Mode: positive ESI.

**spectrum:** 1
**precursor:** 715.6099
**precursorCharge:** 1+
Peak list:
60.0809[19]
72.0808[44] <C4H10N+>
72.9482[49]
81.0698[30]
81.8776[21]
86.0964[327] <C5H12N+>
95.0855[32]
104.1070[432] <C5H14NO+>
124.9997[25]
184.0734[999] <C5H15NO4P+>
210.9567[22]
228.0140[25]
238.2529[28]
266.2508[21]
266.2836[186] <C18H36N+>
495.3221[29]
532.5452[522] <C36H70NO+>
546.5574[27]
656.5369[831] <C38H75NO5P+ loss of C3H9N>
715.6108[874] <C41H84N2O5P+ precursor>
Assignment: Likely formula C41H85N2O6P ([M+H-H2O]+, ion C41H84N2O5P+). Confidence 0.88. RT 16.1 min.

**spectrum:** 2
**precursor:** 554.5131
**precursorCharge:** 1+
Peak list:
57.0702[69] <C4H9+>
60.0446[634] <C2H6NO+>
67.0545[35]
69.0699[62] <C5H9+>
71.0857[72] <C5H11+>
72.0444[64] <C3H6NO+>
74.0600[35]
81.0699[54] <C6H9+>
83.0854[63] <C6H11+>
84.0443[163] <C4H6NO+>
85.1012[42] <C6H13+>
86.0599[36]
90.0551[49] <C3H8NO2+>
94.0649[40] <C6H8N+>
95.0856[77] <C7H11+>
97.1008[46] <C7H13+>
98.0602[31]
102.0548[179] <C4H8NO2+>
109.1016[42] <C8H13+>
120.0657[35]
133.0859[41]
184.0731[55]
238.2523[43] <C16H32N+>
242.2473[201] <C15H32NO+>
250.2540[69]
251.2373[60] <C17H31O+>
252.2332[50]
262.2533[91] <C18H32N+>
270.2435[60] <C16H32NO2+>
280.2631[804] <C18H34NO+>
298.2738[999] <C18H36NO2+>
316.2844[357] <C18H38NO3+>
340.2847[73] <C20H38NO3+>
358.2941[50] <C20H40NO4+>
536.5043[224] <C34H66NO3+ loss of H2O>
554.5149[989] <C34H68NO4+ precursor>
Assignment: Probably Cer 34:1;O3, C34H67NO4, as [M+H]+. Confidence 0.74. RT 15.8 min.

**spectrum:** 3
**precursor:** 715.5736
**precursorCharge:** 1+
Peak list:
50.9938[11]
60.0809[20]
68.0496[20]
70.0651[15]
71.0731[20]
72.0807[51] <C4H10N+>
72.9444[52]
81.0698[23]
86.0963[340] <C5H12N+>
104.1069[243] <C5H14NO+>
124.9997[38]
184.0732[498] <C5H15NO4P+>
188.9200[15]
249.2211[19]
263.2364[18]
266.2483[35]
270.2758[18]
280.2653[34]
294.2792[43] <C19H36NO+>
308.2950[50] <C20H38NO+>
325.0793[16]
370.2378[19]
377.7098[17]
402.9848[17]
514.4982[26]
532.5093[161] <C35H66NO2+>
612.4777[18]
656.3868[31]
656.5005[999] <C37H71NO6P+ loss of C3H9N>
656.6146[27]
715.5742[970] <C40H80N2O6P+ precursor>
Assignment: Probably SM 35:2;O2, C40H79N2O6P, as [M+H]+. Confidence 0.85. RT 15.5 min.

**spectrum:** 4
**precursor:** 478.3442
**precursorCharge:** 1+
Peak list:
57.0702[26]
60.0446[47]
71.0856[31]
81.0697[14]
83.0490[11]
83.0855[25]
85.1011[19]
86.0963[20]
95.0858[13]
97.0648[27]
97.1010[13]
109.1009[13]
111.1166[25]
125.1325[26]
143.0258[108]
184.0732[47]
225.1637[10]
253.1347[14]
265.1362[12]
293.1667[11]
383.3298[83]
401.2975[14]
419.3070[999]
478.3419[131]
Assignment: Formula candidates: C28H49NO3P+, score 0.14. RT 15.3 min.

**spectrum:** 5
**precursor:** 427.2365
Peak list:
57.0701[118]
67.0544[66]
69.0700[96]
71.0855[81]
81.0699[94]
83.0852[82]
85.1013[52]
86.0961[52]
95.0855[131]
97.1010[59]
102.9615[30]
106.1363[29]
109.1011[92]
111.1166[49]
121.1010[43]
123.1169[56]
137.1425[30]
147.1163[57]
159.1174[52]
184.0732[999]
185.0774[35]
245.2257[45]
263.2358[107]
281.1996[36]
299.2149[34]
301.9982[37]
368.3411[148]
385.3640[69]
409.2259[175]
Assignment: Neutral losses: H2O to 409.2259. Formula candidates: C19H41O6P2+, score 0.77; C20H35N4O4S+, score 0.18. If right, neutral C19H40O6P2, [M+H]+. Under C19H41O6P2+: main product ions: 409.2259 C19H39O5P2+, 263.2358 C18H31O+, 245.2257 C18H29+, 159.1174 C12H15+, 147.1163 C11H15+, 123.1169 C9H15+, 121.1010 C9H13+, 111.1166 C8H15+, 109.1011 C8H13+, 97.1010 C7H13+, 95.0855 C7H11+, 85.1013 C6H13+, 83.0852 C6H11+, 81.0699 C6H9+, 71.0855 C5H11+, 69.0700 C5H9+, 67.0544 C5H7+, 57.0701 C4H9+. RT 15.6 min.

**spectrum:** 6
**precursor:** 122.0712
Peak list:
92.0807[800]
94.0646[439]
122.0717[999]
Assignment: The ion is C6H8N3+. A better scan would help confirm this. RT 16.1 min.

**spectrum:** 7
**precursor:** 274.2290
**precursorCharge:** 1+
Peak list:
55.0547[23] <C4H7+>
56.0496[29] <C3H6N+>
57.0702[39] <C4H9+>
63.9947[20] <CH3ClN+>
67.0544[52] <C5H7+>
69.0700[88] <C5H9+>
78.0106[27] <C2H5ClN+>
81.0699[87] <C6H9+>
83.0854[85] <C6H11+>
95.0854[134] <C7H11+>
97.1012[61] <C7H13+>
104.0855[19]
109.1010[77] <C8H13+>
123.1172[31] <C9H15+>
224.2239[26]
238.2305[43]
238.2527[471] <C16H32N+ loss of HCl>
249.8709[29]
274.2294[999] <C16H33ClN+ precursor>
Assignment: Tentative composition C16H33ClN+. Confidence 0.65. RT 15.4 min.

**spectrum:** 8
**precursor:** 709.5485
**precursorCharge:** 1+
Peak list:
86.0963[56] <C5H12N+>
104.1070[44] <C5H14NO+>
124.9998[17]
168.9124[10]
184.0732[999] <C5H15NO4P+>
252.2314[21]
280.2652[16]
508.4708[34]
526.4330[12]
632.4645[126] <C34H67NO7P+ loss of C3H11NO>
691.5400[131] <C37H76N2O7P+ loss of H2O>
Assignment: A weak lead: PC 29:0, C37H74NO8P, [M+NH4]+. Confidence 0.54. RT 16.1 min.

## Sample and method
Sample origin: Homo sapiens
Preparation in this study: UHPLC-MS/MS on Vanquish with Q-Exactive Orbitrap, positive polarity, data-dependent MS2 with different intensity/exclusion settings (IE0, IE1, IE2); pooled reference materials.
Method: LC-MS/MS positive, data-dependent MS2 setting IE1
Material: plasma
Dataset: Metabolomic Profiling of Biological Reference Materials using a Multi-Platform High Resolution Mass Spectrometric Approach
